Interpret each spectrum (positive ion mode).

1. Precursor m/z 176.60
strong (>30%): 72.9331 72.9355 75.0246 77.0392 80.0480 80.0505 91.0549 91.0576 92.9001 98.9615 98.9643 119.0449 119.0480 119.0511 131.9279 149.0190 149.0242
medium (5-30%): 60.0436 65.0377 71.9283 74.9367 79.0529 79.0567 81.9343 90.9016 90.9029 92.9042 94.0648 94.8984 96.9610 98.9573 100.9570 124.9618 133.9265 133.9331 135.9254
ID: Reads as inorganic or metal-containing ion. A better scan would help confirm this. Elutes at 635 s.

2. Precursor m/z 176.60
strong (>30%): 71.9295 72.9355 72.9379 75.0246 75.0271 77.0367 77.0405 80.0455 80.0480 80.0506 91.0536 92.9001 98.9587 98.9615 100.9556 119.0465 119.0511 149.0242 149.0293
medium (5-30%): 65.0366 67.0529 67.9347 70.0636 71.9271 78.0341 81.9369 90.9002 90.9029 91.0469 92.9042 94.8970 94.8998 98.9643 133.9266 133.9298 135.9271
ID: Reads as inorganic or metal-containing ion. A better scan would help confirm this. Elutes at 636 s.

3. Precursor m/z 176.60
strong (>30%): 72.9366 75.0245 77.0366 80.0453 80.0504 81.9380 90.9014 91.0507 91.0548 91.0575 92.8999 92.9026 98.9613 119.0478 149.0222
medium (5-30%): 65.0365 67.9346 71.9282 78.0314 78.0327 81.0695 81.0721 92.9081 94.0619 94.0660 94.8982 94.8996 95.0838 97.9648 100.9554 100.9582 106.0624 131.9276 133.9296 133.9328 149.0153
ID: Reads as inorganic or metal-containing ion. A better scan would help confirm this. Elutes at 635 s.

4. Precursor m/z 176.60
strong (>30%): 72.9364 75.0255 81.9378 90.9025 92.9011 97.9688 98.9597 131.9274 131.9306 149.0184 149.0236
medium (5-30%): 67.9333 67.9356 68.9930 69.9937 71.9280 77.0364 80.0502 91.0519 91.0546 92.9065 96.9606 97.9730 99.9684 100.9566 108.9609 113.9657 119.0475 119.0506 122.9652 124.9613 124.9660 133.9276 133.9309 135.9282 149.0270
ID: Reads as inorganic or metal-containing ion. Elutes at 643 s.

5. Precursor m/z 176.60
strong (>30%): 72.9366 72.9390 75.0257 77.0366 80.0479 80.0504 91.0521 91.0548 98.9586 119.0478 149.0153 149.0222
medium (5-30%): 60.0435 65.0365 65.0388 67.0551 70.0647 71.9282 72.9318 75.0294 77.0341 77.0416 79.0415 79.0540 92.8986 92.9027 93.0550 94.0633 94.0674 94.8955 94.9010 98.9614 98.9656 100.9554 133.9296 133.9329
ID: Reads as inorganic or metal-containing ion. A better scan would help confirm this. Elutes at 632 s.

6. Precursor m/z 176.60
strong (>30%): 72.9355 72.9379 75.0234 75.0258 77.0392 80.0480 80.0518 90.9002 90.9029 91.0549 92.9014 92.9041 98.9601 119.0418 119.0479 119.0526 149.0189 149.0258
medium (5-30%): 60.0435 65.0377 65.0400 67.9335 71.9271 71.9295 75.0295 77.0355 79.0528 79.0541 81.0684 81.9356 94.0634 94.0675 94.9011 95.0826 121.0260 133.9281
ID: No formula scored well. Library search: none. Elutes at 628 s.

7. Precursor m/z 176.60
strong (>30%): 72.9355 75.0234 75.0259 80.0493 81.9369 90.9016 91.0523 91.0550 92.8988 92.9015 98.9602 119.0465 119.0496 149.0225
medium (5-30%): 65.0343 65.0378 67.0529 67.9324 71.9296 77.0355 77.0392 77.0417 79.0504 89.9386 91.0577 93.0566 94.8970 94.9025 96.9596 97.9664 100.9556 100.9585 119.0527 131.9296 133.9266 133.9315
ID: No formula scored well. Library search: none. Elutes at 627 s.

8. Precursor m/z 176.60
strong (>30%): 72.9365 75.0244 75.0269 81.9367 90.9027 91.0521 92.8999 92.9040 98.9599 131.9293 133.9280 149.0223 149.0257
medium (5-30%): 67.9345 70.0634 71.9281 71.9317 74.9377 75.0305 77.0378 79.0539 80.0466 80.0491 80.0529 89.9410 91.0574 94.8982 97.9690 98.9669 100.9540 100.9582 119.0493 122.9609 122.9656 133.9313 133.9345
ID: No formula scored well. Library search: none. Elutes at 624 s.

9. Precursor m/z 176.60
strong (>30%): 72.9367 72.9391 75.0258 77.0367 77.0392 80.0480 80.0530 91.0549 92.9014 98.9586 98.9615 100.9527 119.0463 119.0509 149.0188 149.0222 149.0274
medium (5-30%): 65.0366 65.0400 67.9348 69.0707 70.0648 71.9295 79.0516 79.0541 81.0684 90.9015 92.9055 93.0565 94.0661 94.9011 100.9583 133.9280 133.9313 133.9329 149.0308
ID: Reads as inorganic or metal-containing ion. A better scan would help confirm this. Elutes at 642 s.

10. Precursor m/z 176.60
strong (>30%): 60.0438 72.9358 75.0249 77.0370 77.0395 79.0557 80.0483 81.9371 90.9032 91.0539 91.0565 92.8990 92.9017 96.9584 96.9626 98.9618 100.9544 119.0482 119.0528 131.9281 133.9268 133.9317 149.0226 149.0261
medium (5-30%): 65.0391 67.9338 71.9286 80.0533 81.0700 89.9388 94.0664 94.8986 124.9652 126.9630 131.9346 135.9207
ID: Reads as inorganic or metal-containing ion. A better scan would help confirm this. Elutes at 634 s.

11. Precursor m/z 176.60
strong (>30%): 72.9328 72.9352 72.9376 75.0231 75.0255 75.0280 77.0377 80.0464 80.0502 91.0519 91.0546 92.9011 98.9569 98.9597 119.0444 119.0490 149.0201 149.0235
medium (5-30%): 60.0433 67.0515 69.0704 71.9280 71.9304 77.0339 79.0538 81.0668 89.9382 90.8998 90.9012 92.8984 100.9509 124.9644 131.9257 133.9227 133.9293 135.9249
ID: No formula scored well. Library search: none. Elutes at 630 s.

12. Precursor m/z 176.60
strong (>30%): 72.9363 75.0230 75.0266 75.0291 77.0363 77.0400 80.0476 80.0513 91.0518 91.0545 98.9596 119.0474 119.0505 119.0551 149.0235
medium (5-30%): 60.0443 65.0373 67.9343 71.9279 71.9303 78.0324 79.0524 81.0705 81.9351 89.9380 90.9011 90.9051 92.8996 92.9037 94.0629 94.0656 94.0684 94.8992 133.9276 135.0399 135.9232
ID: Reads as inorganic or metal-containing ion. A better scan would help confirm this. Elutes at 640 s.

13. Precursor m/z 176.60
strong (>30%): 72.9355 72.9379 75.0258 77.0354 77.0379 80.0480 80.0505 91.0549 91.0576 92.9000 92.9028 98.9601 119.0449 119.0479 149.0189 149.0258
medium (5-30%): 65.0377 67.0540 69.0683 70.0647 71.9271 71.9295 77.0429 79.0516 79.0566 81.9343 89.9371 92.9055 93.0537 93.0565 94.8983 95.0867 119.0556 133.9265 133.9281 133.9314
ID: No formula scored well. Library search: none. Elutes at 625 s.

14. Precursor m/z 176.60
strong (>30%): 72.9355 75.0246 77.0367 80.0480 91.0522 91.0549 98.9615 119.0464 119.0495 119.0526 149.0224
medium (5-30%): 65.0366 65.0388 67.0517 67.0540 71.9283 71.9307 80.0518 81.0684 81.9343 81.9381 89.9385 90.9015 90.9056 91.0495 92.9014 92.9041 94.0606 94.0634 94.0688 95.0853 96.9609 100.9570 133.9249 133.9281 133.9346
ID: No formula scored well. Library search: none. Elutes at 626 s.

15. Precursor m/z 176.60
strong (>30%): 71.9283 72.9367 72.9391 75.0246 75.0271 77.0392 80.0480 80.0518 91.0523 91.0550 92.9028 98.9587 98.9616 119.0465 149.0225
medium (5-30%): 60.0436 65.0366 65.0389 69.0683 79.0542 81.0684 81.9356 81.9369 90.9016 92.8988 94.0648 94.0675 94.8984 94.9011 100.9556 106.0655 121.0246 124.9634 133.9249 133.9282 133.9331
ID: Reads as inorganic or metal-containing ion. A better scan would help confirm this. Elutes at 639 s.

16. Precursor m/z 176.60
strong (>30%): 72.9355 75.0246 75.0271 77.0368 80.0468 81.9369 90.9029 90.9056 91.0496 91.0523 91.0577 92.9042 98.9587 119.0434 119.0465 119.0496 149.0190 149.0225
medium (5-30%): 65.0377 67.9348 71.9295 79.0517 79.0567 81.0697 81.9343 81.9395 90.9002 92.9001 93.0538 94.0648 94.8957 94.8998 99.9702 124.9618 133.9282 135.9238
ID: Reads as inorganic or metal-containing ion. A better scan would help confirm this. Elutes at 638 s.

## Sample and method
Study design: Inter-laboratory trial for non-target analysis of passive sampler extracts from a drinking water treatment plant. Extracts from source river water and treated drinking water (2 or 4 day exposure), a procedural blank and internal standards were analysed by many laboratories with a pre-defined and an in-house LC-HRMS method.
Run type: blank
Method: in-house method, reversed-phase LC-HRMS
